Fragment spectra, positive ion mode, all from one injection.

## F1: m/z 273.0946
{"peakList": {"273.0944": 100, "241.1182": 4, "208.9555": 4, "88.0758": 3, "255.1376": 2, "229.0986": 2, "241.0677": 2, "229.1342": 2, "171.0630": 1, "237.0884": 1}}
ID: Mass differences fit CH4O to 241.0677. Small ions: 88.0758 C4H10NO+. Formula: undetermined. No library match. tR 1.1 min.

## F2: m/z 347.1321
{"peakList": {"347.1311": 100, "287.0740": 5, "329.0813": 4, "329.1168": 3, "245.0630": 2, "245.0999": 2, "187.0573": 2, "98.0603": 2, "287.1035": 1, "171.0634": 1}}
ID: Ion formula probably C13H24NaO9+. A better scan would help confirm this. tR 1.2 min.
Assigned peaks: 171.0634 C6H12NaO4+ (C7H12O5 lost); 187.0573 C6H12NaO5+ (C7H12O4 lost); 245.0630 C8H14NaO7+ (C5H10O2 lost); 245.0999 C9H18NaO6+ (C4H6O3 lost); 287.0740 C10H16NaO8+ (C3H8O lost); 347.1311 C13H24NaO9+ precursor

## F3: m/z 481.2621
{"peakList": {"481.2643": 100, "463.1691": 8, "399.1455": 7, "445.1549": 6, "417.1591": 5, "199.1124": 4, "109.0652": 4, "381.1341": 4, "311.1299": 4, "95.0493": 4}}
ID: Ion formula probably C20H42NaO11+. Another ion of the same compound would help confirm this. tR 4.1 min.

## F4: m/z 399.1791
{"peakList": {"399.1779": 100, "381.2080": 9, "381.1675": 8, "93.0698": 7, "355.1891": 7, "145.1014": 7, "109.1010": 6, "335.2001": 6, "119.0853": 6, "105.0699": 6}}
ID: Ion formula probably C21H28NaO6+. Another ion of the same compound would help confirm this. tR 8.3 min.
Assigned peaks: 93.0698 C7H9+; 105.0699 C8H9+; 109.1010 C8H13+; 119.0853 C9H11+; 145.1014 C11H13+; 355.1891 C20H28NaO4+ (CO2 lost); 381.1675 C21H26NaO5+ (H2O lost); 399.1779 C21H28NaO6+ precursor

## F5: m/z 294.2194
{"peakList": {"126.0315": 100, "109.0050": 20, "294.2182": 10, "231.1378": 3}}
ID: Formula candidates: C14H33NO3P+ 0.09. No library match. tR 8.4 min.

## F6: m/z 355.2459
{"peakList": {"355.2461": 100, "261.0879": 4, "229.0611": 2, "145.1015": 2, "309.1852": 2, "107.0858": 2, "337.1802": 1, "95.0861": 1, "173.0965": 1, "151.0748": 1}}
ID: Ion formula C18H36NaO5+; adduct and structure open. Another ion of the same compound would help confirm this. tR 8.9 min.

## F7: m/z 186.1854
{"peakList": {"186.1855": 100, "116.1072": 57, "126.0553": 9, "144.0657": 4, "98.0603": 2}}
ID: Tentatively N-pentylhexanamide, CCCCCNC(=O)CCCCC or a related isomer (C11H23NO, [M+H]+). tR 9.8 min.
Assigned peaks: 116.1072 C6H14NO+ (C5H10 lost); 186.1855 C11H24NO+ precursor
Structure candidates for C11H23NO [M+H]+, most likely first: N-[(2S)-2-methylbutyl]hexanamide, CCCCCC(=O)NCC(C)CC, p=20%; N-pentylhexanamide, CCCCCNC(=O)CCCCC, p=8%; CCC(C)CNC(=O)C(C)C(C)C (in silico), p=7%; 3-methyl-N-(2-methylbutyl)pentanamide, CCC(C)CNC(=O)CC(C)CC, p=5%; none of these, p=60%

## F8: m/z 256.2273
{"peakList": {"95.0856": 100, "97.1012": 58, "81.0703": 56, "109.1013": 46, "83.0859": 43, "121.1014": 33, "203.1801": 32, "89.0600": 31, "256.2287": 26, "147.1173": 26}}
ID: Likely formula C15H26O2 ([M+NH4]+, ion C15H30NO2+). tR 10.2 min.
Assigned peaks: 81.0703 C6H9+ (C9H21NO2 lost); 83.0859 C6H11+ (C9H19NO2 lost); 95.0856 C7H11+ (C8H19NO2 lost); 97.1012 C7H13+ (C8H17NO2 lost); 109.1013 C8H13+ (C7H17NO2 lost); 121.1014 C9H13+ (C6H17NO2 lost); 203.1801 C15H23+ (2 H2O + NH3 lost); 256.2287 C15H30NO2+ precursor

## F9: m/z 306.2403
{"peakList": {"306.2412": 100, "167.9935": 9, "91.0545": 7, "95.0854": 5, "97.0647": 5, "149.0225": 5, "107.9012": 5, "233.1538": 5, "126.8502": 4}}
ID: Ion formula C17H33NNaO2+; adduct and structure open. Another ion of the same compound would help confirm this. tR 10.3 min.

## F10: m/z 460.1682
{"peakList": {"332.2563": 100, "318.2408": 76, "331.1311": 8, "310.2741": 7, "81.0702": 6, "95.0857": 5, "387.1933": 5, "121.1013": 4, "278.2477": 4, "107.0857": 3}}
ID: Small ions: 95.0857 C7H11+, 81.0702 C6H9+. Formula: undetermined. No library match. tR 10.8 min.

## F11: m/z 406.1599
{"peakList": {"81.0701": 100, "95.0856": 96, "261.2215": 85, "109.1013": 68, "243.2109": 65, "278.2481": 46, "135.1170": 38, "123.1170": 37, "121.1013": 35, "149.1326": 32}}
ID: Small ions: 149.1326 C11H17+, 135.1170 C10H15+, 123.1170 C9H15+, 121.1013 C9H13+, 109.1013 C8H13+, 95.0856 C7H11+, 81.0701 C6H9+. Formula candidates: C22H29ClNO2S+ 0.31. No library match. tR 11.0 min.

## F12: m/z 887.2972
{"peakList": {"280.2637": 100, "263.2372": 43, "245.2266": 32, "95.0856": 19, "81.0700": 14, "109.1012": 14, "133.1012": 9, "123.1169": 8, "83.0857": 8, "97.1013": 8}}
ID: Small ions: 133.1012 C10H13+, 123.1169 C9H15+, 109.1012 C8H13+, 97.1013 C7H13+, 95.0856 C7H11+, 83.0857 C6H11+, 81.0700 C6H9+. Formula: undetermined. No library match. tR 11.3 min.

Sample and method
Source given for the study: environmental samples
MS platform: Q Exactive
Material: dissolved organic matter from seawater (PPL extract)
Extract: solid phase extraction (PPL), methanol
Method: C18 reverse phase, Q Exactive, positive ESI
Project: Lab ETNP 2017 and 2018
Keywords: DOM, marine metabolomes
